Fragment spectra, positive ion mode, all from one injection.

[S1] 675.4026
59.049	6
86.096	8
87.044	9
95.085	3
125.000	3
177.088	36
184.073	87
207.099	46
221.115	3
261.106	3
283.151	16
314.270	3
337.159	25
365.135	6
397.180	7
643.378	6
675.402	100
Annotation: Small ions: 87.044 C4H7O2+, 86.096 C5H12N+, 59.049 C3H7O+. Eluted at 7.6 min.

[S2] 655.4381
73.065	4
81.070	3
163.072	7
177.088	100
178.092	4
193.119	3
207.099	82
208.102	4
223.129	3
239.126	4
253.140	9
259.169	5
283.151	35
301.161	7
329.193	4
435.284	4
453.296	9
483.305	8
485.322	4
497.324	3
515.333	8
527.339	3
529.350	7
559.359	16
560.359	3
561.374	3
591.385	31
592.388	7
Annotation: Not annotated. Eluted at 7.7 min.

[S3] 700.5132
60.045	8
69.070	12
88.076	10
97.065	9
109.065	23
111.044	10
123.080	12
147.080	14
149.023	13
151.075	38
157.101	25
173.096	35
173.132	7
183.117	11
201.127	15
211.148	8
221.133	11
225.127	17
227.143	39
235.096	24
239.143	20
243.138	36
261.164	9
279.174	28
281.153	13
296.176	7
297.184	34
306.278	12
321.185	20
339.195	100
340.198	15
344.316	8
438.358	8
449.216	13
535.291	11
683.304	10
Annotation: Ranked ion formulas (unconfirmed): C42H70NO7+, score 0.83. If right, neutral C42H69NO7, [M+H]+. Assuming C42H70NO7+: main product ions: 438.358 C26H48NO4+, 344.316 C20H42NO3+, 339.195 C22H27O3+, 321.185 C22H25O2+, 306.278 C20H36NO+, 297.184 C20H25O2+, 281.153 C19H21O2+, 279.174 C20H23O+, 261.164 C20H21+, 243.138 C16H19O2+, 239.143 C17H19O+, 235.096 C13H15O4+, 227.143 C16H19O+, 225.127 C16H17O+, 221.133 C17H17+, 211.148 C16H19+, 201.127 C14H17O+, 183.117 C14H15+, 173.132 C13H17+, 173.096 C12H13O+, 157.101 C12H13+, 151.075 C9H11O2+, 149.023 C8H5O3+, 147.080 C10H11O+, 123.080 C8H11O+, 111.044 C6H7O2+, 109.065 C7H9O+, 97.065 C6H9O+, 88.076 C4H10NO+, 69.070 C5H9+, 60.045 C2H6NO+. Eluted at 7.9 min.

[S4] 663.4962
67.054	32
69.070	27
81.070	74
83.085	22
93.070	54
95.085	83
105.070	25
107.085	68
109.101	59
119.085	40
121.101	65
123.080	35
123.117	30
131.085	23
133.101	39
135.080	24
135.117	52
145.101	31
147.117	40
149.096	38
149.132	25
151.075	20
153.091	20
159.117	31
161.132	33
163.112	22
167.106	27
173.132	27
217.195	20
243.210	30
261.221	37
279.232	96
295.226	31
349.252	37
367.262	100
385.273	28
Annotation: Small ions: 173.132 C13H17+, 163.112 C11H15O+, 161.132 C12H17+, 159.117 C12H15+, 151.075 C9H11O2+, 149.132 C11H17+, 149.096 C10H13O+, 147.117 C11H15+, 145.101 C11H13+, 135.117 C10H15+, 135.080 C9H11O+, 133.101 C10H13+, 131.085 C10H11+, 123.117 C9H15+, 123.080 C8H11O+, 121.101 C9H13+, 119.085 C9H11+, 109.101 C8H13+, 107.085 C8H11+, 105.070 C8H9+, 95.085 C7H11+, 93.070 C7H9+, 83.085 C6H11+, 81.070 C6H9+, 69.070 C5H9+, 67.054 C5H7+. Ranked ion formulas (unconfirmed): C43H67O5+, score 0.24. Eluted at 8.1 min.

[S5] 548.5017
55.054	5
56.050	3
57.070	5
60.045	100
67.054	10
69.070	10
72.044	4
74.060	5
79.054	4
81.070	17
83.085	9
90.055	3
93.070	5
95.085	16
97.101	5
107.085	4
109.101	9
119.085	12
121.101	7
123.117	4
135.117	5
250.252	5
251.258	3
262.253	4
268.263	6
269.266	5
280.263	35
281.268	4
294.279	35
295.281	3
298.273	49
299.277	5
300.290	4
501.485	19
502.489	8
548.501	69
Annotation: Ion C35H66NO3+, likely [M+H-H2O]+ of C35H67NO4; structure open. Eluted at 8.1 min.
Peaks: 55.054: C4H7+; 57.070: C4H9+; 60.045: C2H6NO+; 67.054: C5H7+; 69.070: C5H9+; 74.060: C3H8NO+; 79.054: C6H7+; 81.070: C6H9+; 83.085: C6H11+; 93.070: C7H9+; 95.085: C7H11+; 97.101: C7H13+; 107.085: C8H11+; 109.101: C8H13+; 119.085: C9H11+; 121.101: C9H13+; 135.117: C10H15+; 250.252: C17H32N+; 268.263: C17H34NO+; 280.263: C18H34NO+; 294.279: C19H36NO+; 298.273: C18H36NO2+; 300.290: C18H38NO2+; 548.501: C35H66NO3+ precursor

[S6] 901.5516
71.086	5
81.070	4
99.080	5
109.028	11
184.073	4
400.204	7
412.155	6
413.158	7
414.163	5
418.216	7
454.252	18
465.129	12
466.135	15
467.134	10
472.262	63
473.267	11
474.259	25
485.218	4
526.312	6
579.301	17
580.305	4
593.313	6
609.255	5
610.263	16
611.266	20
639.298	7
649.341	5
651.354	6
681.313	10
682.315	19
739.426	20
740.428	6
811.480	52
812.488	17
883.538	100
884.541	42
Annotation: Small ions: 109.028 C6H5O2+, 99.080 C6H11O+, 71.086 C5H11+. Eluted at 8.2 min.

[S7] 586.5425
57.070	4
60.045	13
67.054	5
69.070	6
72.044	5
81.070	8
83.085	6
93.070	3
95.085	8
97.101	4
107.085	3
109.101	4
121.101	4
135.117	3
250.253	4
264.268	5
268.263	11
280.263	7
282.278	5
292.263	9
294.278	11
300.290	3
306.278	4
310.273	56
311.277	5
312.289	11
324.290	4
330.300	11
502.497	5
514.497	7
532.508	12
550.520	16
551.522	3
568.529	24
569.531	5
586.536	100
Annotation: Small ions: 135.117 C10H15+, 121.101 C9H13+, 109.101 C8H13+, 107.085 C8H11+, 97.101 C7H13+, 95.085 C7H11+, 93.070 C7H9+, 83.085 C6H11+, 81.070 C6H9+, 72.044 C3H6NO+, 69.070 C5H9+, 67.054 C5H7+, 60.045 C2H6NO+, 57.070 C4H9+. Eluted at 8.8 min.

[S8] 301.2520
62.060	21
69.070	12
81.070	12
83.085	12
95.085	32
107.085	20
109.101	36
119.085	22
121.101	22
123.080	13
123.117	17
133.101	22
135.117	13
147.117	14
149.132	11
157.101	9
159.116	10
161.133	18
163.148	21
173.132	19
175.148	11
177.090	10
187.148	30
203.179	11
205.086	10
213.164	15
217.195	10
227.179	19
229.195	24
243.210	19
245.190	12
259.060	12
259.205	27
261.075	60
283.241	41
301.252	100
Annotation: Composition C21H33O+; not identified further. Eluted at 8.9 min.
Peaks: 69.070: C5H9+; 81.070: C6H9+; 83.085: C6H11+; 95.085: C7H11+; 107.085: C8H11+; 109.101: C8H13+; 119.085: C9H11+; 121.101: C9H13+; 123.080: C8H11O+; 123.117: C9H15+; 133.101: C10H13+; 135.117: C10H15+; 147.117: C11H15+; 149.132: C11H17+; 157.101: C12H13+; 159.116: C12H15+; 161.133: C12H17+; 163.148: C12H19+; 173.132: C13H17+; 175.148: C13H19+; 187.148: C14H19+; 203.179: C15H23+ (C6H10O lost); 213.164: C16H21+ (C5H12O lost); 217.195: C16H25+ (C5H8O lost); 227.179: C17H23+ (C4H10O lost); 229.195: C17H25+ (C4H8O lost); 243.210: C18H27+ (C3H6O lost); 245.190: C17H25O+ (C4H8 lost); 259.205: C18H27O+ (C3H6 lost); 283.241: C21H31+ (H2O lost); 301.252: C21H33O+ precursor

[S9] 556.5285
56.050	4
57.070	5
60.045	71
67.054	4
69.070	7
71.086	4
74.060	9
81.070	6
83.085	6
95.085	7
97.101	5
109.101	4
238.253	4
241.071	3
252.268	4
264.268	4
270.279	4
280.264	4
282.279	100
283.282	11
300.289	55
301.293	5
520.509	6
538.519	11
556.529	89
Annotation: Tentatively the lipid Cer 34:0;O3 (C34H69NO4, [M+H]+). Eluted at 9.0 min.
Peaks: 57.070: C4H9+; 60.045: C2H6NO+; 67.054: C5H7+; 69.070: C5H9+; 74.060: C3H8NO+; 81.070: C6H9+; 83.085: C6H11+; 95.085: C7H11+; 97.101: C7H13+; 264.268: C18H34N+; 280.264: C18H34NO+; 282.279: C18H36NO+; 300.289: C18H38NO2+; 520.509: C34H66NO2+ (2 H2O lost); 538.519: C34H68NO3+ (H2O lost); 556.529: C34H70NO4+ precursor

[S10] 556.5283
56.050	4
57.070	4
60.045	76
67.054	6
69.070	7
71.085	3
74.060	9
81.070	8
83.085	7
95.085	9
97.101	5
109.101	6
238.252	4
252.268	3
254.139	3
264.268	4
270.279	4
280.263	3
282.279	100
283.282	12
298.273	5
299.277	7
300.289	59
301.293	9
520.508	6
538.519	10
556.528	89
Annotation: Tentatively the lipid Cer 34:0;O3 (C34H69NO4, [M+H]+). Eluted at 9.3 min.
Peaks: 56.050: C3H6N+; 57.070: C4H9+; 60.045: C2H6NO+; 67.054: C5H7+; 69.070: C5H9+; 74.060: C3H8NO+; 81.070: C6H9+; 83.085: C6H11+; 95.085: C7H11+; 97.101: C7H13+; 109.101: C8H13+; 264.268: C18H34N+; 282.279: C18H36NO+; 298.273: C18H36NO2+; 300.289: C18H38NO2+; 520.508: C34H66NO2+ (2 H2O lost); 538.519: C34H68NO3+ (H2O lost); 556.528: C34H70NO4+ precursor

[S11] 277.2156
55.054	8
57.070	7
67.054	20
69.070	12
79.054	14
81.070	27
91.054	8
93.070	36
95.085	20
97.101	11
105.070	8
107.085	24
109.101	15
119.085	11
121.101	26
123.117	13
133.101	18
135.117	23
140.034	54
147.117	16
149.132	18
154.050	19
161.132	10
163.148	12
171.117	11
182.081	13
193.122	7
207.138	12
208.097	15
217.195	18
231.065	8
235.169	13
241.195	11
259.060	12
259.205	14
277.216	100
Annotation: Composition C18H29O2+; not identified further. Class: Fatty Acyls. Eluted at 9.3 min.
Peaks: 55.054: C4H7+; 57.070: C4H9+; 67.054: C5H7+; 69.070: C5H9+; 79.054: C6H7+; 81.070: C6H9+; 91.054: C7H7+; 93.070: C7H9+; 95.085: C7H11+; 97.101: C7H13+; 105.070: C8H9+; 107.085: C8H11+; 109.101: C8H13+; 119.085: C9H11+; 121.101: C9H13+; 123.117: C9H15+; 133.101: C10H13+; 135.117: C10H15+; 147.117: C11H15+; 149.132: C11H17+; 161.132: C12H17+; 163.148: C12H19+; 193.122: C12H17O2+ (C6H12 lost); 207.138: C13H19O2+ (C5H10 lost); 217.195: C16H25+ (C2H4O2 lost); 235.169: C15H23O2+ (C3H6 lost); 241.195: C18H25+ (2 H2O lost); 259.205: C18H27O+ (H2O lost); 277.216: C18H29O2+ precursor

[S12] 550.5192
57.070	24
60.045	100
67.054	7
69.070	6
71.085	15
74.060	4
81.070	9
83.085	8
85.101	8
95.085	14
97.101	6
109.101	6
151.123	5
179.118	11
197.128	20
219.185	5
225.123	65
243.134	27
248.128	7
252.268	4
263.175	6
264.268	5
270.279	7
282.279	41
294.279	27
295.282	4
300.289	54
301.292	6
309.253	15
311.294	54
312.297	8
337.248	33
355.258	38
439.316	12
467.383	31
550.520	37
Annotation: Ion C35H68NO3+, likely [M+H-H2O]+ of C35H69NO4; structure open. Eluted at 9.3 min.
Peaks: 57.070: C4H9+; 60.045: C2H6NO+; 67.054: C5H7+; 69.070: C5H9+; 71.085: C5H11+; 74.060: C3H8NO+; 81.070: C6H9+; 83.085: C6H11+; 85.101: C6H13+; 95.085: C7H11+; 97.101: C7H13+; 109.101: C8H13+; 252.268: C17H34N+; 264.268: C18H34N+; 270.279: C17H36NO+; 282.279: C18H36NO+; 294.279: C19H36NO+; 300.289: C18H38NO2+; 311.294: C20H39O2+; 550.520: C35H68NO3+ precursor

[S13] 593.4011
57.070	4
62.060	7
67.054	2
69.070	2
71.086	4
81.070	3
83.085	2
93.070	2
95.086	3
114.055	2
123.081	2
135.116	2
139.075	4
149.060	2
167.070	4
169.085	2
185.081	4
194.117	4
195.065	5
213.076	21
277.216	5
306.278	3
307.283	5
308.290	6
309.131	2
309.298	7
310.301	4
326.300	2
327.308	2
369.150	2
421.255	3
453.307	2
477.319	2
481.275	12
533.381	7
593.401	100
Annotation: Ion C32H58NaO8+, likely [M+Na]+ of C32H58O8; structure open. Eluted at 9.5 min.
Peaks: 57.070: C4H9+; 67.054: C5H7+; 69.070: C5H9+; 71.086: C5H11+; 81.070: C6H9+; 83.085: C6H11+; 93.070: C7H9+; 95.086: C7H11+; 123.081: C8H11O+; 135.116: C10H15+; 139.075: C8H11O2+; 149.060: C9H9O2+; 167.070: C9H11O3+; 169.085: C9H13O3+; 185.081: C9H13O4+; 195.065: C10H11O4+; 213.076: C10H13O5+; 277.216: C18H29O2+; 309.131: C14H22NaO6+; 369.150: C16H26NaO8+; 421.255: C22H38NaO6+; 477.319: C26H46NaO6+; 481.275: C24H42NaO8+; 533.381: C30H54NaO6+ (C2H4O2 lost); 593.401: C32H58NaO8+ precursor
Structure candidates for C32H58O8 [M+Na]+, most likely first: 0.27 tris(2-ethylhexyl) 2-acetyloxypropane-1,2,3-tricarboxylate, CCCCC(CC)COC(=O)CC(CC(=O)OCC(CC)CCCC)(OC(C)=O)C(=O)OCC(CC)CCCC; 0.10 CC(=O)OC(CC(=O)OCCCCCC(C)C)(CC(=O)OCCCCCC(C)C)C(=O)OCCCCCC(C)C; 0.63 not listed

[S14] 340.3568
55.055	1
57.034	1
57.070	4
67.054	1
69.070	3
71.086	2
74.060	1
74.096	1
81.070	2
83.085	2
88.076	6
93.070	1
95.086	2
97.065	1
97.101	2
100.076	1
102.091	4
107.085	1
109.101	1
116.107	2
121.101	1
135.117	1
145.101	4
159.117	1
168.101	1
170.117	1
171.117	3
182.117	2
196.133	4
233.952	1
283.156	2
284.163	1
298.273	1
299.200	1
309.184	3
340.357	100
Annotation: Tentatively Docosanamide, CCCCCCCCCCCCCCCCCCCCCC(N)=O or a related isomer (C22H45NO, [M+H]+). Class: Fatty Acyls. Eluted at 9.7 min.
Peaks: 55.055: C4H7+; 57.034: C3H5O+; 57.070: C4H9+; 67.054: C5H7+; 69.070: C5H9+; 71.086: C5H11+; 74.060: C3H8NO+; 74.096: C4H12N+; 81.070: C6H9+; 83.085: C6H11+; 88.076: C4H10NO+; 93.070: C7H9+; 95.086: C7H11+; 97.065: C6H9O+; 97.101: C7H13+; 100.076: C5H10NO+; 102.091: C5H12NO+; 107.085: C8H11+; 109.101: C8H13+; 116.107: C6H14NO+; 121.101: C9H13+; 135.117: C10H15+; 340.357: C22H46NO+ precursor
Structure candidates for C22H45NO [M+H]+, most likely first: 0.39 Docosanamide, CCCCCCCCCCCCCCCCCCCCCC(N)=O; 0.61 not listed

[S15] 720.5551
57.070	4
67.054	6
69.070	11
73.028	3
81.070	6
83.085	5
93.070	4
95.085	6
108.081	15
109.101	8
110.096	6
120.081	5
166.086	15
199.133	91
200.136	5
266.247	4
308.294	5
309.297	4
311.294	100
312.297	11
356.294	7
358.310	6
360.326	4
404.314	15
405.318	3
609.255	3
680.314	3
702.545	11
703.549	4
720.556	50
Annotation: Mass differences fit H2O to 702.545. Ranked ion formulas (unconfirmed): C46H74NO5+, score 0.64. Assuming C46H74NO5+: fragments: 702.545 C46H72NO4+, 404.314 C25H42NO3+, 358.310 C24H40NO+, 356.294 C24H38NO+, 311.294 C20H39O2+, 308.294 C20H38NO+, 199.133 C11H19O3+, 166.086 C9H12NO2+, 120.081 C8H10N+, 110.096 C7H12N+, 109.101 C8H13+, 108.081 C7H10N+, 95.085 C7H11+, 83.085 C6H11+, 81.070 C6H9+, 69.070 C5H9+, 67.054 C5H7+, 57.070 C4H9+. Eluted at 9.8 min.

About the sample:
Species: Alternaria
Acquired on: Q Exactive
Material: fungal culture extract
Time: 3 weeks
Method: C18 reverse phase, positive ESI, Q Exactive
Extract: ethyl acetate
Data set: Chemical and Genetic Fungal Diversity
Repository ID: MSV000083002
